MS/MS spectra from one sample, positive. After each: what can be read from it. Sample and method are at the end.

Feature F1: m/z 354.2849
57.0706=6% C4H9+; 59.0499=23% C3H7O+; 87.0447=11% C4H7O2+; 89.0602=6% C4H9O2+; 92.0207=4%; 99.0446=13% C5H7O2+; 101.0964=5% C6H13O+; 103.0757=100% C5H11O2+; 119.0493=19% C8H7O+; 119.0705=5% C5H11O3+; 120.0809=28%; 121.0846=6%; 146.0598=6%; 149.0597=6%; 175.1329=7% C9H19O3+; 178.0859=11%; 205.1223=6%; 233.1174=11%
Call: Best ion formula, uncertain: C17H40NO6+. Likely class: Organooxygen compounds. Retention 2.0 min.

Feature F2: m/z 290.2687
57.0707=3% C4H9+; 70.0658=7% C4H8N+; 71.0861=1%; 85.0652=2%; 88.0762=15% C4H10NO+; 92.0235=2%; 102.0917=8% C5H12NO+; 125.9974=2%; 228.2320=46% C14H30NO+ (C2H6O2 lost); 229.2353=3%; 265.0429=3%; 267.0585=10%; 272.2580=2%; 290.2687=100% C16H36NO3+ (precursor)
Call: Tentatively 2-[decyl-[2-(2-hydroxyethoxy)ethyl]amino]ethanol, CCCCCCCCCCN(CCO)CCOCCO or a related isomer (C16H35NO3, [M+H]+). Likely class: Organonitrogen compounds. Retention 2.0 min.
Chance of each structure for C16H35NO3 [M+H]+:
2-[decyl-[2-(2-hydroxyethoxy)ethyl]amino]ethanol, CCCCCCCCCCN(CCO)CCOCCO: 66%
other: 34%

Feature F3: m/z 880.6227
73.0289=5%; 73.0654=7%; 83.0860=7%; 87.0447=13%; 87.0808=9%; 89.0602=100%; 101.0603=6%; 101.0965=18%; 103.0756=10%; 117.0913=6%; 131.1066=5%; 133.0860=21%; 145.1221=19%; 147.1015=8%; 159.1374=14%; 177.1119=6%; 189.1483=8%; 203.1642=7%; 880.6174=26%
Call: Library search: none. No confident formula. By mass alone: 147.1015 C7H15O3+, 133.0860 C6H13O3+, 117.0913 C6H13O2+, 103.0756 C5H11O2+, 101.0965 C6H13O+, 101.0603 C5H9O2+, 89.0602 C4H9O2+, 87.0808 C5H11O+, 87.0447 C4H7O2+, 83.0860 C6H11+, 73.0654 C4H9O+, 73.0289 C3H5O2+. Retention 2.0 min.

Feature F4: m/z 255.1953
57.0706=9% C4H9+; 67.0549=8% C5H7+; 69.0705=33% C5H9+; 81.0705=19% C6H9+; 83.0861=20% C6H11+; 85.0654=19% C5H9O+; 95.0860=51% C7H11+; 107.0859=36% C8H11+; 109.1014=79% C8H13+; 111.0806=17% C7H11O+; 113.0600=19% C6H9O2+; 116.9683=38%; 119.0857=10% C9H11+; 121.1012=34% C9H13+; 123.0804=23% C8H11O+; 123.1171=19% C9H15+; 135.1169=20% C10H15+; 137.0961=22% C9H13O+; 139.1116=8% C9H15O+; 149.1326=23% C11H17+; 151.1120=18% C10H15O+; 151.1484=21% C11H19+; 161.1327=20% C12H17+ (C3H10O3 lost); 163.1117=7%; 163.1480=8% C12H19+ (C3H8O3 lost); 177.1274=21% C12H17O+ (C3H10O2 lost); 177.1638=29% C13H21+ (C2H6O3 lost); 179.1424=15%; 191.1792=57% C14H23+ (CH2O2 + H2O lost); 195.0364=17%; 195.1380=100% C12H19O2+ (C3H8O lost); 201.1635=7% C15H21+ (3 H2O lost); 219.1738=38%; 237.1480=17%; 237.1843=90%; 255.1941=37% C15H27O3+ (precursor)
Call: Likely formula C15H26O3 ([M+H]+, ion C15H27O3+). Retention 2.0 min.

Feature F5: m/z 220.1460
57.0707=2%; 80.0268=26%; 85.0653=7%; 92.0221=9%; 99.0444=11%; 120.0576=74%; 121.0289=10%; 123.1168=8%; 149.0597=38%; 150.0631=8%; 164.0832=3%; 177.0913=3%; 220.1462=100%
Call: Best ion formula, uncertain: C12H23KN+. This ion alone may not settle the call. Retention 2.0 min.

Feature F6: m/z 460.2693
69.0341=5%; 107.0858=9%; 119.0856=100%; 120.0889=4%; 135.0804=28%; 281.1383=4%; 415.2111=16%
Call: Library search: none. Tentative formulas, best first: C26H38NO6+ (score 0.83, explains 76%). Assuming C26H38NO6+: main product ions: 281.1383 C15H21O5+, 135.0804 C9H11O+, 119.0856 C9H11+, 107.0858 C8H11+, 69.0341 C4H5O+. Retention 2.0 min.

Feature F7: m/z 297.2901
58.0660=37% C3H8N+; 81.0706=8% C6H9+; 84.0814=71% C5H10N+; 95.0857=5% C7H11+; 109.1014=2%; 121.1012=4% C9H13+; 123.0241=4%; 123.1169=40% C9H15+; 133.0648=10%; 140.1433=5% C9H18N+; 158.1538=6% C9H20NO+; 224.2004=19%; 274.9685=5%; 280.2638=11% C18H34NO+ (NH3 lost); 297.2899=100% C18H37N2O+ (precursor)
Call: [M+H]+ of C18H36N2O; best candidate, uncertain: N-(2,2,6,6-tetramethylpiperidin-4-yl)nonanamide, CCCCCCCCC(=O)NC1CC(C)(C)NC(C)(C)C1. Likely class: Fatty Acyls. Retention 2.0 min.
Chance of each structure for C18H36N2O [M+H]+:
N-(2,2,6,6-tetramethylpiperidin-4-yl)nonanamide, CCCCCCCCC(=O)NC1CC(C)(C)NC(C)(C)C1: 64%
CC1(C)CC(OC2CC(C)(C)NC(C)(C)C2)CC(C)(C)N1: 4%
other: 32%

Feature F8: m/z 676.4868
55.0550=7% C4H7+; 57.0707=13% C4H9+; 59.0500=65% C3H7O+; 73.0290=6% C3H5O2+; 73.0654=9% C4H9O+; 83.0861=7% C6H11+; 85.0654=5% C5H9O+; 87.0446=15% C4H7O2+; 87.0808=5% C5H11O+; 89.0602=100% C4H9O2+; 101.0600=9% C5H9O2+; 101.0965=19% C6H13O+; 103.0757=21% C5H11O2+; 115.1122=5% C7H15O+; 117.0911=4% C6H13O2+; 131.1071=7% C7H15O2+; 133.0860=29% C6H13O3+; 145.1220=16% C8H17O2+; 147.1015=11% C7H15O3+; 159.1378=14% C9H19O2+; 177.1127=8% C8H17O4+; 189.1486=8% C10H21O3+; 191.1283=9% C9H19O4+; 195.0361=5%; 203.1641=7% C11H23O3+; 659.4552=5%; 676.4836=23% C32H70NO13+ (precursor)
Call: Likely formula C32H66O13 ([M+NH4]+, ion C32H70NO13+). Likely class: Organooxygen compounds. Retention 2.0 min.
Chance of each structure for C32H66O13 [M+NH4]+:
CCCCOCCOCCOCCOCCOCCOCCOCCOCCOCCOCCOCCOCCOCCCC: 30%
other: 70%

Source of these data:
Source: Homo sapiens
MS platform: Q-Exactive MS
Study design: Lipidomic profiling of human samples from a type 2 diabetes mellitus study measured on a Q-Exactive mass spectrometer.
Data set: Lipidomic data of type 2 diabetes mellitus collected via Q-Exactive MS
